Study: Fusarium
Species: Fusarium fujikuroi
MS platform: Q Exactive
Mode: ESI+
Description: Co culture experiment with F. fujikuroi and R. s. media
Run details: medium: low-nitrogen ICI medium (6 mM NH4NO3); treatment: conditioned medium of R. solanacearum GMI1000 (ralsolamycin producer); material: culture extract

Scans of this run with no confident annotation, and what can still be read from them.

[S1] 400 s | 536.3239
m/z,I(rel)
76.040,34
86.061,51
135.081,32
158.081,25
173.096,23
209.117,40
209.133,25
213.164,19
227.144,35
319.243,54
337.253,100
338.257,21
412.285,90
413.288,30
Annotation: Small ions: 86.061 C4H8NO+, 76.040 C2H6NO2+. No formula scored well. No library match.

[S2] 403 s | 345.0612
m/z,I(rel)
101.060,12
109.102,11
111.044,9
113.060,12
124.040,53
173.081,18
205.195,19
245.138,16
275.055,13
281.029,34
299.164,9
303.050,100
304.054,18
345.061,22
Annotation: Small ions: 124.040 C6H6NO2+, 113.060 C6H9O2+, 111.044 C6H7O2+, 109.102 C8H13+, 101.060 C5H9O2+. No formula scored well. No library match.

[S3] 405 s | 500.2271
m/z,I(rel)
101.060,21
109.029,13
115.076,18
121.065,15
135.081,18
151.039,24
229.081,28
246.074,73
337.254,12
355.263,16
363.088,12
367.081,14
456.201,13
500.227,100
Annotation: Small ions: 109.029 C6H5O2+, 101.060 C5H9O2+. No formula scored well. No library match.

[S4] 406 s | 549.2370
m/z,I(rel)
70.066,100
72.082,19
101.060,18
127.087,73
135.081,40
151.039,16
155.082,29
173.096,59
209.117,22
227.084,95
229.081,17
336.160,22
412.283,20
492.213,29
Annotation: Small ions: 127.087 C6H11N2O+, 101.060 C5H9O2+, 72.082 C4H10N+, 70.066 C4H8N+. No formula scored well. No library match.

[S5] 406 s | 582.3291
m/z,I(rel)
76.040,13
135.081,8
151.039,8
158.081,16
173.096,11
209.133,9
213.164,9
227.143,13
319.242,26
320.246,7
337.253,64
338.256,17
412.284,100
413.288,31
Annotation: Small ions: 76.040 C2H6NO2+. No formula scored well. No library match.

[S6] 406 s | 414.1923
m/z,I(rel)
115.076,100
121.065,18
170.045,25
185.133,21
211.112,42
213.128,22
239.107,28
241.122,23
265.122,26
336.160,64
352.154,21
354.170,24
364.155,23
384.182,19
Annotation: Reads as calcium adduct ion (CaC17H32N3O6+).

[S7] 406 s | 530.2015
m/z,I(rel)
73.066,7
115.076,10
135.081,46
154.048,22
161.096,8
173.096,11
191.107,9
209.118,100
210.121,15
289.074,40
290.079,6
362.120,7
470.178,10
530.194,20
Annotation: Small ions: 115.076 C6H11O2+, 73.066 C4H9O+. No formula scored well. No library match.

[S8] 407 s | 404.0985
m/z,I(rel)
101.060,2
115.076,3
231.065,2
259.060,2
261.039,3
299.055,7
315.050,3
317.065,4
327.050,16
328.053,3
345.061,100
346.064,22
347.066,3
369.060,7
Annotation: Candidate ion formulas, none certain: C19H18NO9+ 0.70. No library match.

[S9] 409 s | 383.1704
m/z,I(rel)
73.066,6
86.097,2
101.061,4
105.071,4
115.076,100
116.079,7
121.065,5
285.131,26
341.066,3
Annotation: Small ions: 115.076 C6H11O2+, 73.066 C4H9O+. No formula scored well. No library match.

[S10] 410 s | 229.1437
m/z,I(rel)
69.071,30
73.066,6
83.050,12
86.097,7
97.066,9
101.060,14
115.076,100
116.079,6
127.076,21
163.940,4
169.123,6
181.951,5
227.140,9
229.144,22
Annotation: Tentative composition C12H21O4+. Another ion of the same compound would help confirm this.

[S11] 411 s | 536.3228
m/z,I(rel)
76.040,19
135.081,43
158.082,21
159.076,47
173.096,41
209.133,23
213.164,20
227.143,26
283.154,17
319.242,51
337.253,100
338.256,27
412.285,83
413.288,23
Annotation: Small ions: 159.076 C6H11N2O3+, 76.040 C2H6NO2+. No formula scored well. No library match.

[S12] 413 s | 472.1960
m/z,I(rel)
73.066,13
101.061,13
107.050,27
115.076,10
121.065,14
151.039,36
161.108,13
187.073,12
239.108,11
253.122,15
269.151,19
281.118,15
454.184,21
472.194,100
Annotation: Small ions: 161.108 C10H13N2+, 115.076 C6H11O2+, 107.050 C7H7O+, 101.061 C5H9O2+, 73.066 C4H9O+. Candidate ion formulas, none certain: C23H31NNaO8+ 0.10. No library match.

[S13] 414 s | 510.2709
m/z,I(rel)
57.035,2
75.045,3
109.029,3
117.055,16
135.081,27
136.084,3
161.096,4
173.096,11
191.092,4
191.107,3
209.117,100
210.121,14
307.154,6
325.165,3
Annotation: Likely formula C26H36O9 ([M+NH4]+, ion C26H40NO9+). Likely class: Benzene and substituted derivatives.

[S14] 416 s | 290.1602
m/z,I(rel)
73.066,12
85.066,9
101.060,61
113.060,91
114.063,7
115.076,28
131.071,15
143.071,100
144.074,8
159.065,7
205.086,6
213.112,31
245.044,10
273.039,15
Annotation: Likely formula C13H20O6 ([M+NH4]+, ion C13H24NO6+).

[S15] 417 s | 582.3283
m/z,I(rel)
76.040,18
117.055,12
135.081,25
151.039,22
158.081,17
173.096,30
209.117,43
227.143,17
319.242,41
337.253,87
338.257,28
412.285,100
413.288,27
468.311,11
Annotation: Small ions: 117.055 C5H9O3+, 76.040 C2H6NO2+. Candidate ion formulas, none certain: C30H48NO10+ 0.56. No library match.

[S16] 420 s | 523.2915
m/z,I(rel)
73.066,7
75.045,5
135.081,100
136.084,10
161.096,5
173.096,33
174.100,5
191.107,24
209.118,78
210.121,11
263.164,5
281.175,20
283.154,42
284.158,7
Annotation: Small ions: 75.045 C3H7O2+, 73.066 C4H9O+. Candidate ion formulas, none certain: C29H39N4O5+ 0.09. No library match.

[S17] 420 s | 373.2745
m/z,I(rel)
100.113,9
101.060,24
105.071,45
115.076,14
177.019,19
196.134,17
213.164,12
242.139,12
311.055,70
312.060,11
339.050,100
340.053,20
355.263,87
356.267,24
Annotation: Tentative composition C24H37O3+. Much of the strong signal is not assigned to this ion.

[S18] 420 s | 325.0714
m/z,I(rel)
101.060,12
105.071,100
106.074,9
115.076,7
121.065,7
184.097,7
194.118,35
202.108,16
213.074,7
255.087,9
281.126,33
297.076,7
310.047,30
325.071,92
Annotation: Small ions: 115.076 C6H11O2+, 105.071 C8H9+, 101.060 C5H9O2+. No formula scored well. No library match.

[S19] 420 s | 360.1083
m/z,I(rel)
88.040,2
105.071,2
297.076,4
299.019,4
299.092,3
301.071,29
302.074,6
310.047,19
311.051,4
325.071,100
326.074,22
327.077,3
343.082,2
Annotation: Tentative composition C18H18NO7+.

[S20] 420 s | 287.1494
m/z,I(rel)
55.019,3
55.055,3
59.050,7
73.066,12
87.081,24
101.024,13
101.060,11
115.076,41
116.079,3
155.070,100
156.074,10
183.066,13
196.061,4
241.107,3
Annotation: Tentative composition C14H23O6+. A better scan would help confirm this.

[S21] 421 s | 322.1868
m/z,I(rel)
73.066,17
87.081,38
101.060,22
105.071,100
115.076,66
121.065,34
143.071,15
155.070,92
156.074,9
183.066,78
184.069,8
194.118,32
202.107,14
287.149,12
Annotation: Tentative composition C14H28NO7+. A better scan would help confirm this.

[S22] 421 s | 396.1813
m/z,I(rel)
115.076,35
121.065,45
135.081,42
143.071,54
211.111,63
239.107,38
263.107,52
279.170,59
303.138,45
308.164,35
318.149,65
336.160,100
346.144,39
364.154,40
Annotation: Reads as calcium adduct ion (CaC16H35NO5Cl+).

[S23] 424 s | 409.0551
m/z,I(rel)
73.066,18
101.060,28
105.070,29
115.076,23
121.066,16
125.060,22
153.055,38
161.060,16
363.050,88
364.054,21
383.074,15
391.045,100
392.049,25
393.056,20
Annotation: Precursor loses H2O to 391.045, CH2O2 to 363.050. Tentative composition C21H13O9+.

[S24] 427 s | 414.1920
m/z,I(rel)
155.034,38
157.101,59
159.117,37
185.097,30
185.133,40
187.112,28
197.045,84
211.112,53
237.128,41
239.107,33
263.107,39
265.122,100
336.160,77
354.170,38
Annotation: Reads as calcium adduct ion (CaC17H32N3O6+).

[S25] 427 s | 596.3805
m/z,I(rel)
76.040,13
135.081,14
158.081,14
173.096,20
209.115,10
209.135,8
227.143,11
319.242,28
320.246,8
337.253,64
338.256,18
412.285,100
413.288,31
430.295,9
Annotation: Small ions: 76.040 C2H6NO2+. No formula scored well. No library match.

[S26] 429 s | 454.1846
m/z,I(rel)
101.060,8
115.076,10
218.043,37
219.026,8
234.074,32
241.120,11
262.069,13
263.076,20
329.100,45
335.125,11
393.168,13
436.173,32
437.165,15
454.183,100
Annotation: Reads as calcium adduct ion (CaC17H33N3O7Na+).

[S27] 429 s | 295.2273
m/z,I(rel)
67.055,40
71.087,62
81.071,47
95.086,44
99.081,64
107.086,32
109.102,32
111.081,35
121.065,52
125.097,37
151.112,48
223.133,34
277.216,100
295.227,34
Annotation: Tentatively the lipid FA 18:3;O (C18H30O3, [M+H]+).

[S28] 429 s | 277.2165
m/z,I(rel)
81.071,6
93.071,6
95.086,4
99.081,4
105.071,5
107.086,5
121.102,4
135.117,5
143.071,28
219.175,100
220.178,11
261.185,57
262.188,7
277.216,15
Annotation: Tentative composition C18H29O2+.

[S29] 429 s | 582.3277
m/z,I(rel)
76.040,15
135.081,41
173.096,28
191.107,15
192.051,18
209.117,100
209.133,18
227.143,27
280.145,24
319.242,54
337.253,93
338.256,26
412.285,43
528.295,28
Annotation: Small ions: 76.040 C2H6NO2+. No formula scored well. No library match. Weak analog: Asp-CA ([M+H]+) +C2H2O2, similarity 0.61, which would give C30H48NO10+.
